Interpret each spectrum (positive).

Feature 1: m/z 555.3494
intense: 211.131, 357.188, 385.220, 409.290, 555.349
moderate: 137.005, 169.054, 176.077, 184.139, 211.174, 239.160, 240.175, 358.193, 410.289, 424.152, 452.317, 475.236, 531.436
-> Best ion formula, uncertain: C28H52NaO9+. This scan alone may not settle the call. tR 486 s.

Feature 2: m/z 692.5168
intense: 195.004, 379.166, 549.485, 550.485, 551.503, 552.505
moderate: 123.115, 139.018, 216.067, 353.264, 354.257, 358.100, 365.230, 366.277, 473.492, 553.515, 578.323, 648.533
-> Ion C37H75NO8P+, likely [M+H]+ of C37H74NO8P; structure open. This scan alone may not settle the call. tR 497 s.
Peak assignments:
- 195.004 = C5H8O6P+
- 365.230 = C21H33O5+
- 549.485 = C35H65O4+
- 551.503 = C35H67O4+
- 553.515 = C35H69O4+
- 648.533 = C36H75NO6P+ loss of CO2

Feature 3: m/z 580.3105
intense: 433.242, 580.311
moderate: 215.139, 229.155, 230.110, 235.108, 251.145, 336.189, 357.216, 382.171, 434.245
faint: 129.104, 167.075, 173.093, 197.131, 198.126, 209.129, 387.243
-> Best ion formula, uncertain: C29H43N5NaO6+. Another ion of the same compound would help confirm this. tR 228 s.
Peak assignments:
- 173.093 = C10H14NaO+
- 251.145 = C10H20N4NaO2+
- 580.311 = precursor

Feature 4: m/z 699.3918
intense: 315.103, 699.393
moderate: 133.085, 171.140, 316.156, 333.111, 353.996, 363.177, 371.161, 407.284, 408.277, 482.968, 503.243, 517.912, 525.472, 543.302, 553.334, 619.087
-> The ion is C34H60NaO13+. This scan alone may not settle the call. tR 440 s.

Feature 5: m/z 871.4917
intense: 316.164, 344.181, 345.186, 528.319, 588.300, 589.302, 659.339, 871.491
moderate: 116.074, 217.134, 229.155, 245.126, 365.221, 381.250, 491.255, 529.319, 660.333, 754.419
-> Best ion formula, uncertain: C43H67N8O11+. This scan alone may not settle the call. tR 253 s.
Peak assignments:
- 217.134 = C13H17N2O+
- 229.155 = C11H21N2O3+
- 316.164 = C17H22N3O3+
- 871.491 = precursor

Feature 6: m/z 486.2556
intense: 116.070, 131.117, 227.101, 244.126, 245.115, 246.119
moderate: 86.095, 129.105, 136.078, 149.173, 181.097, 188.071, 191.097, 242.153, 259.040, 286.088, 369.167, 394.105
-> Best ion formula, uncertain: C21H36N5O8+. tR 148 s.
Peak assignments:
- 86.095 = C5H12N+
- 116.070 = C5H10NO2+
- 131.117 = C6H15N2O+
- 181.097 = C9H13N2O2+
- 188.071 = C11H10NO2+
- 227.101 = C10H15N2O4+
- 242.153 = C16H20NO+
- 244.126 = C5H18N5O6+

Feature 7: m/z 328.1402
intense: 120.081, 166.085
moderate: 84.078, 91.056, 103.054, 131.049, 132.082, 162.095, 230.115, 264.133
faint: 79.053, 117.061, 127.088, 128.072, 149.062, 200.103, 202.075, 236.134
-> Ion C15H22NO7+, likely [M+H]+ of C15H21NO7; structure open. Class: Carboxylic acids and derivatives. tR 52 s.
Peak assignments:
- 79.053 = C6H7+
- 103.054 = C8H7+
- 120.081 = C8H10N+
- 131.049 = C9H7O+
- 132.082 = C9H10N+
- 166.085 = C9H12NO2+
- 230.115 = C14H16NO2+ loss of CH6O5

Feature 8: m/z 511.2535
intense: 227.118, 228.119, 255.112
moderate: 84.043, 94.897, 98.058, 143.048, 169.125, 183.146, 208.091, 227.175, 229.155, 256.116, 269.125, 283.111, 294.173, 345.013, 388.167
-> Ion C27H35N4O6+, likely [M+H]+ of C27H34N4O6; structure open. This scan alone may not settle the call. tR 280 s.
Peak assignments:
- 84.043 = C4H6NO+
- 208.091 = C6H14N3O5+
- 227.118 = C14H15N2O+
- 227.175 = C12H23N2O2+
- 229.155 = C11H21N2O3+
- 255.112 = C15H15N2O2+
- 269.125 = C11H17N4O4+

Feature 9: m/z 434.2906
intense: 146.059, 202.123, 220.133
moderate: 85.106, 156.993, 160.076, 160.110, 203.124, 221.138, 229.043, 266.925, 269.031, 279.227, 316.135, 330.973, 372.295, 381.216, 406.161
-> Best ion formula, uncertain: C25H40NO5+. tR 442 s.
Peak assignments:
- 146.059 = C9H8NO+
- 160.076 = C10H10NO+
- 202.123 = C13H16NO+
- 220.133 = C13H18NO2+

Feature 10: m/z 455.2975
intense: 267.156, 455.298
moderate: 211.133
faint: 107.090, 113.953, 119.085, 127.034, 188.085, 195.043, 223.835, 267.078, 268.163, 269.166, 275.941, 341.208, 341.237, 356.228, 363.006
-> Best ion formula, uncertain: C23H44NaO7+. This scan alone may not settle the call. tR 447 s.
Peak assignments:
- 119.085 = C9H11+
- 211.133 = C12H19O3+
- 267.156 = C13H24NaO4+
- 455.298 = precursor

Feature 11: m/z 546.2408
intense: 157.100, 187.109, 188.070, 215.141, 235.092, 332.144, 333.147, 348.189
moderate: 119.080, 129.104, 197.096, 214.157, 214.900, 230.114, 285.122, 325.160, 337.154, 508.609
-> Ion C22H36N5O11+, likely [M+H]+ of C22H35N5O11; structure open. Class: Polypeptides. This scan alone may not settle the call. tR 152 s.
Peak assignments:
- 119.080 = C4H11N2O2+
- 157.100 = C12H13+
- 188.070 = C11H10NO2+
- 197.096 = C14H13O+
- 214.157 = C15H20N+
- 235.092 = C8H15N2O6+
- 285.122 = C16H17N2O3+
- 325.160 = C12H25N2O8+
- 332.144 = C13H22N3O7+
- 337.154 = C20H21N2O3+
Structure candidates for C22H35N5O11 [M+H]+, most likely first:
- CC(C)C(NC(=O)C(N)CC(=O)O)C(=O)N1CCCC1C(=O)NC(CO)C(=O)NC(CCC(=O)O)C(=O)O (in silico) (19%)
- something else (81%)

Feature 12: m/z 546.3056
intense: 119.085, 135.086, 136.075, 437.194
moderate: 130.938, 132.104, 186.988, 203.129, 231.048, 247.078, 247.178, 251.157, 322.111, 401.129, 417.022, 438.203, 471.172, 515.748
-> By mass alone: 119.085 C9H11+. No formula scored well. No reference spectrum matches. tR 368 s.

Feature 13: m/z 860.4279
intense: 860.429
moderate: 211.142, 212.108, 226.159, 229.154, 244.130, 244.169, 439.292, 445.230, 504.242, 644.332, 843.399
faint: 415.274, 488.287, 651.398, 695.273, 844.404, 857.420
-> Ion C41H59N9NaO10+, likely [M+Na]+ of C41H59N9O10; structure open. Another ion of the same compound would help confirm this. tR 223 s.
Peak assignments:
- 226.159 = C16H20N+
- 244.169 = C16H22NO+
- 843.399 = C41H56N8NaO10+ loss of NH3
- 860.429 = precursor

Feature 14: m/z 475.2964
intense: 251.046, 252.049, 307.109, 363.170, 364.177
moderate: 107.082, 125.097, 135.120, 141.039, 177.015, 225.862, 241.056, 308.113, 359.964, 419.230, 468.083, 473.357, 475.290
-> Best ion formula, uncertain: C28H44O4P+. This scan alone may not settle the call. tR 502 s.
Peak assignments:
- 125.097 = C8H13O+
- 251.046 = C12H12O4P+
- 307.109 = C16H20O4P+
- 363.170 = C20H28O4P+
- 419.230 = C24H36O4P+ loss of C4H8
- 475.290 = precursor
Structure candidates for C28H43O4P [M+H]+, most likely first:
- CC(C)(C)CC(C)(C)c1ccc(OP(=O)(O)Oc2ccc(C(C)(C)CC(C)(C)C)cc2)cc1 (15%)
- bis(4-tert-butylphenyl) 2-ethylhexyl phosphate, CCCCC(CC)COP(=O)(Oc1ccc(C(C)(C)C)cc1)Oc1ccc(C(C)(C)C)cc1 (9%)
- bis(4-octylphenyl) hydrogen phosphate, CCCCCCCCc1ccc(OP(=O)(O)Oc2ccc(CCCCCCCC)cc2)cc1 (5%)
- bis(2,4-ditert-butylphenyl) hydrogen phosphate, CC(C)(C)c1ccc(OP(=O)(O)Oc2ccc(C(C)(C)C)cc2C(C)(C)C)c(C(C)(C)C)c1 (4%)
- something else (67%)

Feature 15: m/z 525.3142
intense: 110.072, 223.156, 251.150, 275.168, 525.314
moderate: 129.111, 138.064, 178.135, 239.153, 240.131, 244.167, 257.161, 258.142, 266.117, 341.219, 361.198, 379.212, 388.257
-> Best ion formula, uncertain: C23H41N8O6+. tR 24 s.
Peak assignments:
- 110.072 = C5H8N3+
- 239.153 = C16H19N2+
- 266.117 = C17H16NO2+
- 525.314 = precursor

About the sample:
Source given for the study: Homo sapiens
Acquired on: maXis
Preparation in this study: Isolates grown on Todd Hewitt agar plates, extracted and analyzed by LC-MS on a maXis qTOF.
Study design: Clinical bacterial isolates from cystic fibrosis patients were grown on Todd Hewitt agar and profiled by LC-MS. Runs include isolates of several species plus blanks and mixed controls.
Medium: Todd Hewitt agar
Material: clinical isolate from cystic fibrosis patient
Dataset: CF Strains Todd Hewitt Agar
Repository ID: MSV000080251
